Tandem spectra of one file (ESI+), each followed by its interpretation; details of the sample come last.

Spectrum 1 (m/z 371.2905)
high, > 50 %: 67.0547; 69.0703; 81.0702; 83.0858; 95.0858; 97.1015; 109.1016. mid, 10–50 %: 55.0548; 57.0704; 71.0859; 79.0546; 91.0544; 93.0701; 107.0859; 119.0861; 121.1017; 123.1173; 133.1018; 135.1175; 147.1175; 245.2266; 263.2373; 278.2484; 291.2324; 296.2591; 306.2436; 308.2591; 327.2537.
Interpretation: Precursor loses C2H5NO2 to 296.2591. Candidate ion formulas, none certain: C20H39N2O4+ 0.82. If right, neutral C20H38N2O4, [M+H]+. Under C20H39N2O4+: assigned ions: 327.2537 C19H35O4+, 308.2591 C19H34NO2+, 306.2436 C19H32NO2+, 296.2591 C18H34NO2+, 291.2324 C19H31O2+, 278.2484 C18H32NO+, 263.2373 C18H31O+, 245.2266 C18H29+, 147.1175 C11H15+, 135.1175 C10H15+, 133.1018 C10H13+, 123.1173 C9H15+, 121.1017 C9H13+, 119.0861 C9H11+, 109.1016 C8H13+, 107.0859 C8H11+, 97.1015 C7H13+, 95.0858 C7H11+, 93.0701 C7H9+, 91.0544 C7H7+, 83.0858 C6H11+, 81.0702 C6H9+, 79.0546 C6H7+, 71.0859 C5H11+, 69.0703 C5H9+, 67.0547 C5H7+, 57.0704 C4H9+, 55.0548 C4H7+. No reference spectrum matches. RT = 5.8 min

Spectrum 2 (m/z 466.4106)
high, > 50 %: 89.0599; 133.0865. mid, 10–50 %: 57.0704 [C4H9+]; 71.0859 [C5H11+]; 85.1014 [C6H13+]; 155.0108; 177.1127; 183.0425; 239.1494 [C10H23O6+]; 340.2932; 449.3846 [C25H53O6+ (NH3 lost)]. low, ≤ 10 %: 69.0703 [C5H9+]; 73.0652 [C4H9O+]; 81.0702 [C6H9+]; 83.0858 [C6H11+]; 90.0633; 95.0857 [C7H11+]; 97.1014 [C7H13+]; 98.9844; 109.1016 [C8H13+]; 111.1171 [C8H15+]; 114.0666; 123.1173 [C9H15+]; 127.0161; 134.0898; 151.0969; 184.0461; 341.3078.
Interpretation: [M+NH4]+ of C25H52O6; a weak lead is CCCCCCCCCCCCCCCOCCOCCOCCOCCOCCO or something close to it. Confidence 0.52. RT = 5.8 min.
Chance of each structure for C25H52O6 [M+NH4]+: CCCCCCCCCCCCCCCOCCOCCOCCOCCOCCO (0.52); not listed (0.48)

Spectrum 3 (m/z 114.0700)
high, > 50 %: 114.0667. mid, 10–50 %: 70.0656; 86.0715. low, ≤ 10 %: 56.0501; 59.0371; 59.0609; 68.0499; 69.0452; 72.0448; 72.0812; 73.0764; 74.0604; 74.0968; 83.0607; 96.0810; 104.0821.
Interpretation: No formula scored well. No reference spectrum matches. RT = 5.8 min

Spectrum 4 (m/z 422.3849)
high, > 50 %: 89.0600. mid, 10–50 %: 57.0705 [C4H9+]; 71.0860 [C5H11+]; 85.1015 [C6H13+]; 133.0866; 195.1238 [C8H19O5+]; 405.3572 [C23H49O5+ (NH3 lost)]. low, ≤ 10 %: 67.0547; 69.0704 [C5H9+]; 81.0703 [C6H9+]; 83.0858 [C6H11+]; 90.0633; 93.0701; 95.0858 [C7H11+]; 97.1015 [C7H13+]; 98.9845; 107.0707 [C4H11O3+]; 107.0859 [C8H11+]; 109.1016 [C8H13+]; 110.0605; 111.1172 [C8H15+]; 140.0714; 151.0970 [C6H15O4+]; 155.0111; 157.0975; 177.1130; 183.0424; 342.2706.
Interpretation: [M+NH4]+ of C23H48O5; a weak lead is 2-[2-[2-(2-pentadecoxyethoxy)ethoxy]ethoxy]ethanol, CCCCCCCCCCCCCCCOCCOCCOCCOCCO or something close to it. Likely class: Organooxygen compounds. Confidence 0.68. RT = 5.8 min.
Chance of each structure for C23H48O5 [M+NH4]+: 2-[2-[2-(2-pentadecoxyethoxy)ethoxy]ethoxy]ethanol, CCCCCCCCCCCCCCCOCCOCCOCCOCCO (0.68); not listed (0.32)

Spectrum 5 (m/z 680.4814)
high, > 50 %: 439.2042 [C26H32O4P+]; 495.2669 [C30H40O4P+]. mid, 10–50 %: 57.0705 [C4H9+]; 60.0449; 184.0743 [C5H15NO4P+]; 327.0789 [C18H16O4P+]; 383.1415 [C22H24O4P+]; 440.2075; 496.2707; 551.3314 [C34H48O4P+]; 552.3345; 607.3924 [C38H56O4P+ (C4H11N lost)]; 608.3959; 663.4548 [C42H64O4P+ (NH3 lost)]. low, ≤ 10 %: 67.0547; 71.0859 [C5H11+]; 81.0702 [C6H9+]; 95.0859 [C7H11+]; 97.1015 [C7H13+]; 107.0858; 109.1017 [C8H13+]; 147.1174 [C11H15+]; 264.2695 [C18H34N+]; 312.3261 [C20H42NO+]; 369.3523; 384.1445; 662.6839; 664.4594.
Interpretation: Tentatively Tris(2,4-di-tert-butylphenyl)phosphate, CC(C)(C)c1ccc(OP(=O)(Oc2ccc(C(C)(C)C)cc2C(C)(C)C)Oc2ccc(C(C)(C)C)cc2C(C)(C)C)c(C(C)(C)C)c1 (C42H63O4P, [M+NH4]+). Confidence 0.59. RT = 5.9 min.
Chance of each structure for C42H63O4P [M+NH4]+: Tris(2,4-di-tert-butylphenyl)phosphate, CC(C)(C)c1ccc(OP(=O)(Oc2ccc(C(C)(C)C)cc2C(C)(C)C)Oc2ccc(C(C)(C)C)cc2C(C)(C)C)c(C(C)(C)C)c1 (0.59); not listed (0.41)

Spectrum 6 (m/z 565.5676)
high, > 50 %: 282.2798 [C18H36NO+]; 310.3112 [C20H40NO+]. mid, 10–50 %: 281.2957 [C18H37N2+]; 283.2831; 299.3063 [C18H39N2O+]; 309.3270 [C20H41N2+]; 311.3145; 327.3376 [C20H43N2O+]. low, ≤ 10 %: 264.2691; 300.3098; 328.3409; 565.5680 [precursor].
Interpretation: [M+H]+ of C36H72N2O2; probably N-[2-(hexadecanoylamino)ethyl]octadecanamide, CCCCCCCCCCCCCCCCCC(=O)NCCNC(=O)CCCCCCCCCCCCCCC or a near isomer. Confidence 0.73. RT = 5.9 min.
Chance of each structure for C36H72N2O2 [M+H]+: N-[2-(hexadecanoylamino)ethyl]octadecanamide, CCCCCCCCCCCCCCCCCC(=O)NCCNC(=O)CCCCCCCCCCCCCCC (0.73); not listed (0.27)

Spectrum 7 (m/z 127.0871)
high, > 50 %: 59.0609 [C2H7N2+ (C4H4O lost)]; 70.0656 [C4H8N+ (C2H3NO lost)]; 81.0450 [C4H5N2+ (C2H6O lost)]; 82.0654 [C5H8N+ (CH3NO lost)]; 85.0399 [C3H5N2O+ (C3H6 lost)]; 85.0763 [C4H9N2+ (C2H2O lost)]; 86.0603 [C4H8NO+ (C2H3N lost)]; 88.0759 [C4H10NO+ (C2HN lost)]; 111.0921; 127.0872 [precursor]. mid, 10–50 %: 58.0657 [C3H8N+ (C3H3NO lost)]; 60.0450 [C2H6NO+ (C4H5N lost)]; 68.0499 [C4H6N+ (C2H5NO lost)]; 69.0340 [C4H5O+ (C2H6N2 lost)]; 83.0606 [C4H7N2+ (C2H4O lost)]; 84.0446 [C4H6NO+ (C2H5N lost)]; 84.0811 [C5H10N+ (HNCO lost)]; 86.0351; 86.0968; 87.0556 [C3H7N2O+ (C3H4 lost)]; 87.0919; 99.0919 [C5H11N2+ (CO lost)]; 100.0760 [C5H10NO+ (HCN lost)]; 109.0766 [C6H9N2+ (H2O lost)]; 110.0604 [C6H8NO+ (NH3 lost)]. low, ≤ 10 %: 69.0703 [C5H9+ (CH2N2O lost)]; 85.0287; 85.0480.
Interpretation: Composition C6H11N2O+; not identified further. Confidence 0.97. RT = 5.9 min

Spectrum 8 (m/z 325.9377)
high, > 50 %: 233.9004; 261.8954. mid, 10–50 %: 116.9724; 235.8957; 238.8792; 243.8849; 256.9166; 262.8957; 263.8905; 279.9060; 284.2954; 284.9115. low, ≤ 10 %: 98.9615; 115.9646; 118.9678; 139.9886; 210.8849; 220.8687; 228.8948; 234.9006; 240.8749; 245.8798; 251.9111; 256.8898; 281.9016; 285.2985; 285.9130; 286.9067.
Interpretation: Likely inorganic or metal-containing ion. Confidence 0.80. RT = 5.9 min

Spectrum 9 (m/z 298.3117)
high, > 50 %: 298.3112 [precursor]. mid, 10–50 %: 271.1442. low, ≤ 10 %: 57.0704 [C4H9+]; 60.0450 [C2H6NO+]; 67.0547 [C5H7+]; 69.0702 [C5H9+]; 71.0860 [C5H11+]; 81.0701 [C6H9+]; 83.0859 [C6H11+]; 85.1014 [C6H13+]; 95.0858 [C7H11+]; 102.0916 [C5H12NO+]; 116.1074 [C6H14NO+]; 121.1016 [C9H13+]; 123.1175 [C9H15+]; 125.0966 [C8H13O+]; 211.1237; 212.1315; 225.1025; 239.1184; 240.1132; 240.1257; 254.1176; 256.1212; 256.2653 [C16H34NO+ (C3H6 lost)]; 257.1151; 282.2797 [C18H36NO+ (CH4 lost)]; 284.1154.
Interpretation: Best ion formula, uncertain: C19H40NO+. Confidence 0.66. RT = 5.9 min

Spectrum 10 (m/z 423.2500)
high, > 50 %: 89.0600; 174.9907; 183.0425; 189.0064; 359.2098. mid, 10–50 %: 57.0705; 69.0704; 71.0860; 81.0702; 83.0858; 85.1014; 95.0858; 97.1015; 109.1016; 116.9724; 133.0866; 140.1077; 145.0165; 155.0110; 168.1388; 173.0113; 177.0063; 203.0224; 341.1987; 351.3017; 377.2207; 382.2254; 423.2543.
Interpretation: Fragments with one fitting formula: 168.1388 C10H18NO+, 140.1077 C8H14NO+, 133.0866 C6H13O3+, 109.1016 C8H13+, 97.1015 C7H13+, 95.0858 C7H11+, 89.0600 C4H9O2+, 85.1014 C6H13+, 83.0858 C6H11+, 81.0702 C6H9+, 71.0860 C5H11+, 69.0704 C5H9+, 57.0705 C4H9+. Often a marker: 133.0866 (polyethylene glycol unit), 89.0600 (polyethylene glycol unit); isomers are possible. No formula scored well. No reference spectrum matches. RT = 6.0 min

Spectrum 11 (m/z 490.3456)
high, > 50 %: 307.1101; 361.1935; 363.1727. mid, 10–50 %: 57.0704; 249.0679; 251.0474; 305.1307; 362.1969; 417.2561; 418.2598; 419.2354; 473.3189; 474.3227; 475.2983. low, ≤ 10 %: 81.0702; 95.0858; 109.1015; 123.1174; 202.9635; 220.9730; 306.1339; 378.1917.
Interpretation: Best ion formula, uncertain: C29H49NO3P+. A better scan would help confirm this. RT = 6.0 min

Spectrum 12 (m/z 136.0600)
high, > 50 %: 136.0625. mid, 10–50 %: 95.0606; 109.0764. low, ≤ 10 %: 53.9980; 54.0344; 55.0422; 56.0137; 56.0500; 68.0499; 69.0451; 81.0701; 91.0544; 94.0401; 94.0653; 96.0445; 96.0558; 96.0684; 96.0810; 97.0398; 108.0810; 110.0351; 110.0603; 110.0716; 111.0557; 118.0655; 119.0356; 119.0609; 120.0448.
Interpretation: Best ion formula, uncertain: C5H6N5+. RT = 6.0 min

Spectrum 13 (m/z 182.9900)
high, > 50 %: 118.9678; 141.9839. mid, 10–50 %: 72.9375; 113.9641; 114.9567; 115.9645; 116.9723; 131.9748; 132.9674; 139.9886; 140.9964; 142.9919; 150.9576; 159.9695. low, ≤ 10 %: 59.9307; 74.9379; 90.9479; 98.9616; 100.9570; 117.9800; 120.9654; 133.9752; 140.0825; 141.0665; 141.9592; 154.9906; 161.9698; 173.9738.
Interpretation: Likely inorganic or metal-containing ion. Confidence 0.80. RT = 6.0 min

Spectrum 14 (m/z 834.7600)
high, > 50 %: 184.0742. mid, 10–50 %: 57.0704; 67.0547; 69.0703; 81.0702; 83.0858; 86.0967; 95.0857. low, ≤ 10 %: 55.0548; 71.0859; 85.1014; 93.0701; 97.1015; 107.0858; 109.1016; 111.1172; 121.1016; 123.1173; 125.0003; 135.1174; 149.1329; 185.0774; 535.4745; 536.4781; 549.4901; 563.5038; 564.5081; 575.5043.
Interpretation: Fragments with one fitting formula: 135.1174 C10H15+, 121.1016 C9H13+, 109.1016 C8H13+, 97.1015 C7H13+, 95.0857 C7H11+, 86.0967 C5H12N+, 85.1014 C6H13+, 83.0858 C6H11+, 81.0702 C6H9+, 71.0859 C5H11+, 69.0703 C5H9+, 67.0547 C5H7+, 57.0704 C4H9+, 55.0548 C4H7+. No formula scored well. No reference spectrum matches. RT = 6.0 min

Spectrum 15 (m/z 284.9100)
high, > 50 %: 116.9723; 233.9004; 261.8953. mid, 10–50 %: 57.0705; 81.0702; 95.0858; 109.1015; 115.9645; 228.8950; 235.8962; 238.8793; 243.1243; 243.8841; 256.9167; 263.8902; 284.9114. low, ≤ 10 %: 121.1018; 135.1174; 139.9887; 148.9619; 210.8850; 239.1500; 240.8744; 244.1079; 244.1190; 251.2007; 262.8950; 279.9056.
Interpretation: Fragments with one fitting formula: 81.0702 C6H9+, 57.0705 C4H9+. No formula scored well. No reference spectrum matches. RT = 6.0 min

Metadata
Organism or sample type: Mus musculus
Acquired on: Q Exactive
Study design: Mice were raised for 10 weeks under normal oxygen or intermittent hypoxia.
Material: pulmonary artery
Dataset: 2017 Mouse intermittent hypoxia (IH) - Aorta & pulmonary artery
